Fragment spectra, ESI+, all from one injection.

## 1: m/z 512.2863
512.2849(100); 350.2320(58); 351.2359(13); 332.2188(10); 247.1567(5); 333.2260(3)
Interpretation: C26H42NO9+; most likely C26H41NO9 as [M+H]+. No structure assigned. Estimated probability 0.80. tR 1.4 min.
Peak formulas, by exact mass: 512.2849 = precursor; 350.2320 = C20H32NO4+; 333.2260 = C17H33O6+; 332.2188 = C20H30NO3+

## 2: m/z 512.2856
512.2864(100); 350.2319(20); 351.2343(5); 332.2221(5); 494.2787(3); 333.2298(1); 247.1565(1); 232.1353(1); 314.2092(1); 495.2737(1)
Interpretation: Tentative composition C26H42NO9+. Estimated probability 0.90. tR 2.8 min.
Peak formulas, by exact mass: 512.2864 = precursor; 350.2319 = C20H32NO4+; 332.2221 = C20H30NO3+; 314.2092 = C20H28NO2+

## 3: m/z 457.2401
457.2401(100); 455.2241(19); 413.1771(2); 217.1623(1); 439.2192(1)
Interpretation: The ion is C21H38NaO9+. A better scan would help confirm this. tR 3.8 min.

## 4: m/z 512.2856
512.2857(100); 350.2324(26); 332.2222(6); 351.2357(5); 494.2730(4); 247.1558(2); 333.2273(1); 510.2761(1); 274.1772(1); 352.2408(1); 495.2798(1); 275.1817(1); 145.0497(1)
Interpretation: C26H42NO9+; most likely C26H41NO9 as [M+H]+. No structure assigned. Estimated probability 0.80. tR 1.5 min.
Peak formulas, by exact mass: 512.2857 = precursor; 494.2730 = C26H40NO8+ (H2O lost); 350.2324 = C20H32NO4+; 332.2222 = C20H30NO3+

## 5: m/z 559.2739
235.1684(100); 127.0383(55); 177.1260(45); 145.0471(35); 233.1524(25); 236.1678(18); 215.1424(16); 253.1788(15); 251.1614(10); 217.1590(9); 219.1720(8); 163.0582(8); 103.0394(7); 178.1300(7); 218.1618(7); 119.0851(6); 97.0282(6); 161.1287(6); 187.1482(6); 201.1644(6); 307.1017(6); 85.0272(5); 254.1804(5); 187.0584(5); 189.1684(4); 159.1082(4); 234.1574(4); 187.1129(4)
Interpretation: C27H43O12+; most likely C27H42O12 as [M+H]+. No structure assigned. Estimated probability 0.85. tR 3.9 min.
Peak formulas, by exact mass: 307.1017 = C12H19O9+; 253.1788 = C15H25O3+; 251.1614 = C15H23O3+; 235.1684 = C15H23O2+; 233.1524 = C15H21O2+; 219.1720 = C15H23O+; 217.1590 = C15H21O+; 215.1424 = C15H19O+; 201.1644 = C15H21+; 187.1482 = C14H19+; 187.0584 = C8H11O5+; 177.1260 = C12H17O+; 163.0582 = C6H11O5+; 145.0471 = C6H9O4+; 127.0383 = C6H7O3+; 119.0851 = C9H11+; 103.0394 = C4H7O3+; 97.0282 = C5H5O2+; 85.0272 = C4H5O2+

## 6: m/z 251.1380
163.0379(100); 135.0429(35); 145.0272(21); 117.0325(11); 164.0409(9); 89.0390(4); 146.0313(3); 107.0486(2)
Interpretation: [M+H]+ of C13H18N2O3, probably Caffeoyl putrescin, NCCCCNC(=O)C=Cc1ccc(O)c(O)c1. Likely class: Cinnamic acids and derivatives. Estimated probability 0.88. tR 0.8 min.
Ranked candidates for C13H18N2O3 [M+H]+: Caffeoyl putrescin, NCCCCNC(=O)C=Cc1ccc(O)c(O)c1 0.88; something else 0.12
Peak formulas, by exact mass: 163.0379 = C9H7O3+ caffeoyl acylium; 135.0429 = C8H7O2+ from *C=Cc1ccc(O)c(O)c1; 117.0325 = C8H5O+

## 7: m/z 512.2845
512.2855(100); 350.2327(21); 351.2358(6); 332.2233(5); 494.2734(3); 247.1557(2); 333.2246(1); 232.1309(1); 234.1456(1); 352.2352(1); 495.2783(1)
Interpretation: C26H42NO9+; most likely C26H41NO9 as [M+H]+. No structure assigned. Estimated probability 0.80. tR 2.2 min.
Peak formulas, by exact mass: 512.2855 = precursor; 494.2734 = C26H40NO8+ (H2O lost); 350.2327 = C20H32NO4+; 332.2233 = C20H30NO3+

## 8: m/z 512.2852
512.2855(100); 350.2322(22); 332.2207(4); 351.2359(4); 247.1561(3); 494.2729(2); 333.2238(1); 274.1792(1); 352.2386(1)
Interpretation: C26H42NO9+; most likely C26H41NO9 as [M+H]+. No structure assigned. Estimated probability 0.80. tR 2.2 min.
Peak formulas, by exact mass: 512.2855 = precursor; 494.2729 = C26H40NO8+ (H2O lost); 350.2322 = C20H32NO4+; 332.2207 = C20H30NO3+; 274.1792 = C17H24NO2+

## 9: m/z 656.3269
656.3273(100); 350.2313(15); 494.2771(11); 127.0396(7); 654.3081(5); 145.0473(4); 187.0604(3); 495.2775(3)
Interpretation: Precursor loses C6H10O5 to 494.2771. Ranked ion formulas (unconfirmed): C32H50NO13+, score 0.15. tR 3.3 min.

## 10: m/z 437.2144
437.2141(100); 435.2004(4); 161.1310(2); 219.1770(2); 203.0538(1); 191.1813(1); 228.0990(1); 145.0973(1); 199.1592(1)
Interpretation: The ion is C21H34NaO8+. Another ion of the same compound would help confirm this. tR 3.6 min.

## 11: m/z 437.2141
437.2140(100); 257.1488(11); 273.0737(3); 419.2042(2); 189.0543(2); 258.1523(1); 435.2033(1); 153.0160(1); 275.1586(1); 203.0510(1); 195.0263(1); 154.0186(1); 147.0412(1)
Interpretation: Precursor loses H2O to 419.2042, C6H10O5 to 275.1586, C6H12O6 to 257.1488. tR 4.0 min.

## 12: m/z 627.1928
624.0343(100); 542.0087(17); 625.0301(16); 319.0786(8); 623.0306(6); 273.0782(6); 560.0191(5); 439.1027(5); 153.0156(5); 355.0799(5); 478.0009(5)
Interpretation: C28H35O16+; most likely C28H34O16 as [M+H]+. No structure assigned. Much of the strong signal is not assigned to this ion. tR 3.4 min.

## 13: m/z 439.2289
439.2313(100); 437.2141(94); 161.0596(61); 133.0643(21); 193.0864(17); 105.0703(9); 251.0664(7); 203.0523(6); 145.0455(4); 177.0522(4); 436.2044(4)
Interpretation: Tentative composition C21H36NaO8+. Another ion of the same compound would help confirm this. Estimated probability 0.59. tR 3.6 min.
Peak formulas, by exact mass: 439.2313 = precursor; 193.0864 = C11H13O3+; 161.0596 = C10H9O2+; 145.0455 = C4H10NaO4+; 133.0643 = C9H9O+; 105.0703 = C8H9+

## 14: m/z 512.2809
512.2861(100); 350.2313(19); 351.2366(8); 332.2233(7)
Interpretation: C26H42NO9+; most likely C26H41NO9 as [M+H]+. No structure assigned. Estimated probability 0.80. tR 2.2 min.
Peak formulas, by exact mass: 512.2861 = precursor; 350.2313 = C20H32NO4+; 332.2233 = C20H30NO3+

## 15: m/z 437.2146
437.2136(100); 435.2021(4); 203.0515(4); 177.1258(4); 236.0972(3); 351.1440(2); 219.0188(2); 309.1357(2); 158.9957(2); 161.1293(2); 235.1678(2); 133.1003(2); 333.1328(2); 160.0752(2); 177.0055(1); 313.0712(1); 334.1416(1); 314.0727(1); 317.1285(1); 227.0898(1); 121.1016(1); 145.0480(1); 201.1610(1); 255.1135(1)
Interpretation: The ion is C21H34NaO8+. Another ion of the same compound would help confirm this. tR 3.7 min.

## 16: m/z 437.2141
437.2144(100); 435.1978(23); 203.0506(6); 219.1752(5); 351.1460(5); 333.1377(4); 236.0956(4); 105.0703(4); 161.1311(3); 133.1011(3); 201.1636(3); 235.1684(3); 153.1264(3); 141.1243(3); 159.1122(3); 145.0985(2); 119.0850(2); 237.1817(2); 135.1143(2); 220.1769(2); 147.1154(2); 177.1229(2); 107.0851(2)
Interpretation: The ion is C21H34NaO8+. Another ion of the same compound would help confirm this. tR 3.6 min.

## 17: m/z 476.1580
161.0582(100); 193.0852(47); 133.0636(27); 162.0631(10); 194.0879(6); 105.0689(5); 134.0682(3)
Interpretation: Tentative composition C20H30NO10S+. Estimated probability 0.69. tR 1.6 min.
Peak formulas, by exact mass: 193.0852 = C11H13O3+; 161.0582 = C10H9O2+; 133.0636 = C9H9O+; 105.0689 = C8H9+

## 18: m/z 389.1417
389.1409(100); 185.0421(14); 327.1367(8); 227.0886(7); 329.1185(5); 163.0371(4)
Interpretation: C15H26NaO10+; most likely C15H26O10 as [M+Na]+. No structure assigned. A better scan would help confirm this. Estimated probability 0.91. tR 1.1 min.
Ranked candidates for C15H26O10 [M+Na]+: CC(C)OC1OC(COC(=O)CC(C)(O)CC(=O)O)C(O)C(O)C1O 0.21; CC(C)OC1OC(CO)C(OC(=O)CC(C)(O)CC(=O)O)C(O)C1O 0.17; something else 0.62
Peak formulas, by exact mass: 389.1409 = precursor; 329.1185 = C13H22NaO8+ (C2H4O2 lost); 327.1367 = C14H24NaO7+ (CH2O3 lost); 227.0886 = C9H16NaO5+

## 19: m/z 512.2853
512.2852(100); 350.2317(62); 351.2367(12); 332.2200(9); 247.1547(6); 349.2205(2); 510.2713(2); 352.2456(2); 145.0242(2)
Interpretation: C26H42NO9+; most likely C26H41NO9 as [M+H]+. No structure assigned. Estimated probability 0.79. tR 1.4 min.
Peak formulas, by exact mass: 512.2852 = precursor; 350.2317 = C20H32NO4+; 332.2200 = C20H30NO3+

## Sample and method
Source given for the study: food metagenome
MS platform: maXis
Study design: Untargeted LC-MS/MS profiling of many fruit, vegetable and mixed food items from the Global FoodOmics project, each extracted with ethanol. The design is a catalogue of different foods, with blanks and standard mixes.
Preparation in this study: Standard ethanol extraction of food; C18 reversed-phase UHPLC, Bruker maXis Impact QTOF, positive polarity LC-MS/MS.
Method: C18 UHPLC, positive mode, maXis Impact
Extract: ethanol
Material: Grapefruit_raw
Project: GFOP - Food - plate26 fruit/veg mixed
